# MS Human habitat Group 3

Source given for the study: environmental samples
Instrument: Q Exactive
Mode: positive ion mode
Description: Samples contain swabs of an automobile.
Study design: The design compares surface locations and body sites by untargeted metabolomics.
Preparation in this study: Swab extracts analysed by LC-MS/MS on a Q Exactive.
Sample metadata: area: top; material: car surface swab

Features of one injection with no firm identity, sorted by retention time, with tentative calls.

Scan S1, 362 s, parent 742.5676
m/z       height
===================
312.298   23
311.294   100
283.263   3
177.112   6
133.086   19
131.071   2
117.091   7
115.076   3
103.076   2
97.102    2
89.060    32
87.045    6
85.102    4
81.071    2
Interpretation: [M+NH4]+ of C38H76O12; a weak lead is CCCCCCCCCCCCCCCCCC(=O)OCCOCCOCCOCCOCCOCCOCCOCCOCCOCCO or something close to it. Likely class: Fatty Acyls. Estimated probability 0.67.
Peak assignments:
  87.045 = C4H7O2+
  89.060 = C4H9O2+
  117.091 = C6H13O2+
  177.112 = C8H17O4+
  311.294 = C20H39O2+
Ranked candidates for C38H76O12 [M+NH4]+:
  67% CCCCCCCCCCCCCCCCCC(=O)OCCOCCOCCOCCOCCOCCOCCOCCOCCOCCO
  33% something else

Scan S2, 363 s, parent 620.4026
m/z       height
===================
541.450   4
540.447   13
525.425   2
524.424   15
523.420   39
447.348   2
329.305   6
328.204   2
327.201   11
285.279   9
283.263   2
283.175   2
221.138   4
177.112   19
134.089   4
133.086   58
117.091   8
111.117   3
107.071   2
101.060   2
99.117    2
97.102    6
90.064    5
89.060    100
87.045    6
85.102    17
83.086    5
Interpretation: Likely CCCCCCCCCCCCCCOCCOCCOCCOCCOCCOCCOCCOS(=O)(=O)O or a close isomer (C28H58O11S, [M+NH4]+). Estimated probability 0.71.
Peak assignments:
  83.086 = C6H11+
  85.102 = C6H13+
  87.045 = C4H7O2+
  89.060 = C4H9O2+
  97.102 = C7H13+
  117.091 = C6H13O2+
  177.112 = C8H17O4+
  285.279 = C18H37O2+
  327.201 = C14H31O8+
  329.305 = C20H41O3+
  523.420 = C28H59O8+ loss of H3NO3S
Ranked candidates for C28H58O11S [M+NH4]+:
  71% CCCCCCCCCCCCCCOCCOCCOCCOCCOCCOCCOCCOS(=O)(=O)O
  29% something else

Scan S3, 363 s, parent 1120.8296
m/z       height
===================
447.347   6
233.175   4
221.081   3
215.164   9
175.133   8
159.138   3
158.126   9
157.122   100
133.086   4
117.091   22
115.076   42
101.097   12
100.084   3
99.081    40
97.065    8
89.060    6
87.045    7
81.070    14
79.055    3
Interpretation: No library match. No confident formula. Small ions: 157.122 C9H17O2+, 117.091 C6H13O2+, 115.076 C6H11O2+, 101.097 C6H13O+, 99.081 C6H11O+, 97.065 C6H9O+, 89.060 C4H9O2+, 87.045 C4H7O2+, 81.070 C6H9+.

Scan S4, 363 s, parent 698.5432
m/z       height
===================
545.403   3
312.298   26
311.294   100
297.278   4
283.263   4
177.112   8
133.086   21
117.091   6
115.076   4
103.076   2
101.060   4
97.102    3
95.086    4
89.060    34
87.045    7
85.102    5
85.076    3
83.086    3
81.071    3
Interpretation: Likely CCCCCCCCCCCCCCCCCC(=O)OCCOCCOCCOCCOCCOCCOCCOCCOCCO or a close isomer (C36H72O11, [M+NH4]+). Likely class: Fatty Acyls. Estimated probability 0.71.
Peak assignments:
  85.102 = C6H13+
  87.045 = C4H7O2+
  89.060 = C4H9O2+
  117.091 = C6H13O2+
  177.112 = C8H17O4+
  311.294 = C20H39O2+
Ranked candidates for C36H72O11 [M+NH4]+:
  71% CCCCCCCCCCCCCCCCCC(=O)OCCOCCOCCOCCOCCOCCOCCOCCOCCO
  29% something else

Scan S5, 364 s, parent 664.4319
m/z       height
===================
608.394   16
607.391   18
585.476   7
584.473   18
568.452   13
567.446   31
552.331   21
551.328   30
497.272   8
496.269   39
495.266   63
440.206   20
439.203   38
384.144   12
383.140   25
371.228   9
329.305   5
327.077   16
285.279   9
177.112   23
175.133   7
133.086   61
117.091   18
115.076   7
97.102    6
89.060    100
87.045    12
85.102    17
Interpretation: C30H66NO12S+; most likely C30H62O12S as [M+NH4]+. No structure assigned.

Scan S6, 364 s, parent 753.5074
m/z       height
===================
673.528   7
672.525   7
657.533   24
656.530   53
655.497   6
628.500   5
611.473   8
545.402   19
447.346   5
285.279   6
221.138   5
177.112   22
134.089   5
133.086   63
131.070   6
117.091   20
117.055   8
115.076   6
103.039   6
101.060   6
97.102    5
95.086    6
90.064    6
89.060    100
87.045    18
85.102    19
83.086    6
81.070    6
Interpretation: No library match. No confident formula. Small ions: 131.070 C6H11O3+, 117.091 C6H13O2+, 117.055 C5H9O3+, 115.076 C6H11O2+, 103.039 C4H7O3+, 101.060 C5H9O2+, 97.102 C7H13+, 95.086 C7H11+, 89.060 C4H9O2+, 87.045 C4H7O2+, 85.102 C6H13+, 83.086 C6H11+, 81.070 C6H9+. Often a marker: 89.060 (polyethylene glycol unit); isomers are possible.

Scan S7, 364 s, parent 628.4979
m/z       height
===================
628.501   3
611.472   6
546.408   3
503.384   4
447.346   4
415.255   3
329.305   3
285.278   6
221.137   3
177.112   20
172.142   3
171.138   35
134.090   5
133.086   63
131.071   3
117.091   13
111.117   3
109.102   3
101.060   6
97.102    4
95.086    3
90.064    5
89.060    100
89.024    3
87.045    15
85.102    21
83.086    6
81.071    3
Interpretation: [M+NH4]+ of C32H66O10; a weak lead is CCCCCCCCCCCCCCOCCOCCOCCOCCOCCOCCOCCOCCOCCO or something close to it. Estimated probability 0.66.
Peak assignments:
  83.086 = C6H11+
  85.102 = C6H13+
  87.045 = C4H7O2+
  89.060 = C4H9O2+
  97.102 = C7H13+
  101.060 = C5H9O2+
  117.091 = C6H13O2+
  171.138 = C10H19O2+
  177.112 = C8H17O4+
  285.278 = C18H37O2+
  628.501 = C32H70NO10+ (precursor)
Ranked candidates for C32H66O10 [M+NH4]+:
  66% CCCCCCCCCCCCCCOCCOCCOCCOCCOCCOCCOCCOCCOCCO
  34% something else

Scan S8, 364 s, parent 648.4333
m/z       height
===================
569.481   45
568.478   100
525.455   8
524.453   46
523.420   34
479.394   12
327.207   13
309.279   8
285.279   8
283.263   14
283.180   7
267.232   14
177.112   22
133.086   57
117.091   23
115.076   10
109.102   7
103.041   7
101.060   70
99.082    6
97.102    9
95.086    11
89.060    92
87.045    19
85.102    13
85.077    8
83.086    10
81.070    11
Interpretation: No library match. No confident formula. Precursor loses SO3 to 568.478. Small ions: 117.091 C6H13O2+, 115.076 C6H11O2+, 109.102 C8H13+, 101.060 C5H9O2+, 97.102 C7H13+, 95.086 C7H11+, 89.060 C4H9O2+, 87.045 C4H7O2+, 85.102 C6H13+, 85.077 C4H9N2+, 83.086 C6H11+, 81.070 C6H9+. Often a marker: 89.060 (polyethylene glycol unit); isomers are possible.

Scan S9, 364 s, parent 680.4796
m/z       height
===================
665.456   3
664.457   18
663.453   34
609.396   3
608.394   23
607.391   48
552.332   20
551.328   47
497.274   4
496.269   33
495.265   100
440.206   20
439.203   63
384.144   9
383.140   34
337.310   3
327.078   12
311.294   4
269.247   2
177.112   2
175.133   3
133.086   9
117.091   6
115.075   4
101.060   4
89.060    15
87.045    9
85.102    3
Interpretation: [M+NH4]+ of C42H63O4P, probably Tris(2,4-di-tert-butylphenyl)phosphate, CC(C)(C)c1ccc(OP(=O)(Oc2ccc(C(C)(C)C)cc2C(C)(C)C)Oc2ccc(C(C)(C)C)cc2C(C)(C)C)c(C(C)(C)C)c1. Estimated probability 0.84.
Peak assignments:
  327.078 = C18H16O4P+
  383.140 = C22H24O4P+
  439.203 = C26H32O4P+
  495.265 = C30H40O4P+ loss of C12H27N
  551.328 = C34H48O4P+ loss of C8H19N
  607.391 = C38H56O4P+ loss of C4H11N
  663.453 = C42H64O4P+ loss of NH3
Ranked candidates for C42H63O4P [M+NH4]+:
  84% Tris(2,4-di-tert-butylphenyl)phosphate, CC(C)(C)c1ccc(OP(=O)(Oc2ccc(C(C)(C)C)cc2C(C)(C)C)Oc2ccc(C(C)(C)C)cc2C(C)(C)C)c(C(C)(C)C)c1
  16% something else

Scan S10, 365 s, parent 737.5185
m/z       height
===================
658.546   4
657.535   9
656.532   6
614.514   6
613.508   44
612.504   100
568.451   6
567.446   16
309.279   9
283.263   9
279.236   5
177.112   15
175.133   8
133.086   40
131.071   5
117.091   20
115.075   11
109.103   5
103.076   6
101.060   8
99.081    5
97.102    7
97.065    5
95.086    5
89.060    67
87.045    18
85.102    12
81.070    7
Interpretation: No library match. No confident formula. Small ions: 131.071 C6H11O3+, 117.091 C6H13O2+, 115.075 C6H11O2+, 103.076 C5H11O2+, 101.060 C5H9O2+, 99.081 C6H11O+, 97.102 C7H13+, 97.065 C6H9O+, 95.086 C7H11+, 89.060 C4H9O2+, 87.045 C4H7O2+, 85.102 C6H13+, 81.070 C6H9+. Often a marker: 89.060 (polyethylene glycol unit); isomers are possible.

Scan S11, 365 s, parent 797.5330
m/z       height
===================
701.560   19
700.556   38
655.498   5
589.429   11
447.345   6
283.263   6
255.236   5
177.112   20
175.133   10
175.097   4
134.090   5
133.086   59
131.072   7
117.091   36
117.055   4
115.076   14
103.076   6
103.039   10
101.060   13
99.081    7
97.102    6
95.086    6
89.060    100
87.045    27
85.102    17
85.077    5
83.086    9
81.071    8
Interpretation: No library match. No confident formula. Small ions: 117.091 C6H13O2+, 115.076 C6H11O2+, 103.076 C5H11O2+, 103.039 C4H7O3+, 101.060 C5H9O2+, 99.081 C6H11O+, 97.102 C7H13+, 95.086 C7H11+, 89.060 C4H9O2+, 87.045 C4H7O2+, 85.102 C6H13+, 85.077 C4H9N2+, 83.086 C6H11+, 81.071 C6H9+. Often a marker: 89.060 (polyethylene glycol unit); isomers are possible.

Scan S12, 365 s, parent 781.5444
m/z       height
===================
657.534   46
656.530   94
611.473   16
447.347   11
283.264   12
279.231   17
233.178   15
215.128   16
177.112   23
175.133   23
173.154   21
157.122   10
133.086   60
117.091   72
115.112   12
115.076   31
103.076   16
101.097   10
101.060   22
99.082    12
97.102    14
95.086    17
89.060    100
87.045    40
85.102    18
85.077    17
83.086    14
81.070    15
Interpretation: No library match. No confident formula. Small ions: 173.154 C10H21O2+, 157.122 C9H17O2+, 117.091 C6H13O2+, 115.112 C7H15O+, 115.076 C6H11O2+, 103.076 C5H11O2+, 101.097 C6H13O+, 101.060 C5H9O2+, 97.102 C7H13+, 95.086 C7H11+, 89.060 C4H9O2+, 87.045 C4H7O2+, 85.102 C6H13+, 85.077 C4H9N2+, 83.086 C6H11+, 81.070 C6H9+. Often a marker: 89.060 (polyethylene glycol unit); isomers are possible.

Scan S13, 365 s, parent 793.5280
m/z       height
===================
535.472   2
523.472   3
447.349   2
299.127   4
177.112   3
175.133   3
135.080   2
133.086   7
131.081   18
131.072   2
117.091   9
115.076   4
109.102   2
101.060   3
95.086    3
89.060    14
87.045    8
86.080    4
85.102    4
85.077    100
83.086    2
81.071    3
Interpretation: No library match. No confident formula. Small ions: 131.081 C5H11N2O2+, 117.091 C6H13O2+, 89.060 C4H9O2+, 87.045 C4H7O2+, 85.077 C4H9N2+.

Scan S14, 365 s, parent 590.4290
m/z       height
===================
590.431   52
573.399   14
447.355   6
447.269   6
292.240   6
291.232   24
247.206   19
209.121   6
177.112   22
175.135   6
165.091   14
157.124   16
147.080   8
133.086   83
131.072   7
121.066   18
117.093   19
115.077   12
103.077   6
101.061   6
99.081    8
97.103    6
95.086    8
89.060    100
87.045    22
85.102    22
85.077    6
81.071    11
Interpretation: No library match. No confident formula. Small ions: 99.081 C6H11O+, 95.086 C7H11+, 89.060 C4H9O2+, 87.045 C4H7O2+, 85.102 C6H13+. Often a marker: 89.060 (polyethylene glycol unit); isomers are possible.

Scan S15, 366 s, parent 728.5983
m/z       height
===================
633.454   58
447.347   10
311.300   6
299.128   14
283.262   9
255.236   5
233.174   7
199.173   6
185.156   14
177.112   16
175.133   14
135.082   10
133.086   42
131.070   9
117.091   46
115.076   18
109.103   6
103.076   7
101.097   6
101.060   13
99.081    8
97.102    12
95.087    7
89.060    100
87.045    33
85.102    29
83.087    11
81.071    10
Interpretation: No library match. No confident formula. Small ions: 131.070 C6H11O3+, 117.091 C6H13O2+, 115.076 C6H11O2+, 103.076 C5H11O2+, 101.097 C6H13O+, 101.060 C5H9O2+, 99.081 C6H11O+, 97.102 C7H13+, 89.060 C4H9O2+, 87.045 C4H7O2+, 85.102 C6H13+, 81.071 C6H9+. Often a marker: 89.060 (polyethylene glycol unit); isomers are possible.

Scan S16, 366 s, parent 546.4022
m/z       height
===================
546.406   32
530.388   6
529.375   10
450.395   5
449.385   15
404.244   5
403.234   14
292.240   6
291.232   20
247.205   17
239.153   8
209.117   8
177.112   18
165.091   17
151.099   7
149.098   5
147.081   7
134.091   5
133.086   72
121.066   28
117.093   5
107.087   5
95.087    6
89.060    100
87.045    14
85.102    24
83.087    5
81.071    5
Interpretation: [M+NH4]+ of C29H52O8; a weak lead is CCCCCCCCCc1ccc(OCCOCCOCCOCCOCCOCCOCCO)cc1 or something close to it. Estimated probability 0.52.
Peak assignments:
  85.102 = C6H13+
  87.045 = C4H7O2+
  147.081 = C10H11O+
  165.091 = C10H13O2+
  209.117 = C12H17O3+
  247.205 = C17H27O+
  291.232 = C19H31O2+
  403.234 = C20H35O8+ loss of C9H21N
  449.385 = C25H53O6+ loss of C4H3NO2
  450.395 = C28H52NO3+ loss of CH4O5
  529.375 = C29H53O8+ loss of NH3
  546.406 = C29H56NO8+ (precursor)
Ranked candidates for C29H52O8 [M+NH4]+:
  22% CCCCCCCCCc1ccc(OCCOCCOCCOCCOCCOCCOCCO)cc1
  18% CCCCCCC(C)(C)c1ccc(OCCOCCOCCOCCOCCOCCOCCO)cc1
  60% something else

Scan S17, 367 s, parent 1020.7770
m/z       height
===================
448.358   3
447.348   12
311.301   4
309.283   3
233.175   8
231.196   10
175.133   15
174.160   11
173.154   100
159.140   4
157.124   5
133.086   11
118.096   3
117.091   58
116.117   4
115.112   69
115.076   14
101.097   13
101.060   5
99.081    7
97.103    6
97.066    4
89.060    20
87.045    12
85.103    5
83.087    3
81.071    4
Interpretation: Best ion formula, uncertain: C52H110NO17+. Estimated probability 0.64.
Peak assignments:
  87.045 = C4H7O2+
  89.060 = C4H9O2+
  99.081 = C6H11O+
  101.060 = C5H9O2+
  101.097 = C6H13O+
  115.076 = C6H11O2+
  115.112 = C7H15O+
  117.091 = C6H13O2+
  173.154 = C10H21O2+
  175.133 = C9H19O3+
  231.196 = C13H27O3+
  233.175 = C12H25O4+
  447.348 = C28H47O4+
Ranked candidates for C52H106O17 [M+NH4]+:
  48% CCCCOCC(C)OCC(C)OCC(C)OCC(C)OCC(C)OCC(C)OCC(C)OCC(C)OCC(C)OCC(C)OCC(C)OCC(C)OCC(C)OCC(C)OCC(C)OCC(C)O
  52% something else

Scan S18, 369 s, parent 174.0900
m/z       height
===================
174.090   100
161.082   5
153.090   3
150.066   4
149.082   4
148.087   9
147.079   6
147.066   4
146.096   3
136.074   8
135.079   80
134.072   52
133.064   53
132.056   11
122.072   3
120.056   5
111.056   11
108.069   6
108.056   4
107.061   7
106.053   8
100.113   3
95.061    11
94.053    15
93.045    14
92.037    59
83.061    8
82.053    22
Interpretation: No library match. No confident formula. Small ions: 161.082 C8H9N4+, 134.072 C7H8N3+, 132.056 C7H6N3+, 120.056 C6H6N3+, 107.061 C6H7N2+, 95.061 C5H7N2+.

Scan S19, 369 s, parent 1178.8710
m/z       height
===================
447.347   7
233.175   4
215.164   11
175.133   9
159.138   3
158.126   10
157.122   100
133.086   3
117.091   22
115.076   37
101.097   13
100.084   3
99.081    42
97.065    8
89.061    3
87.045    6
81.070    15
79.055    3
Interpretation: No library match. No confident formula. Small ions: 157.122 C9H17O2+, 117.091 C6H13O2+, 115.076 C6H11O2+, 101.097 C6H13O+, 99.081 C6H11O+, 97.065 C6H9O+, 87.045 C4H7O2+, 81.070 C6H9+.
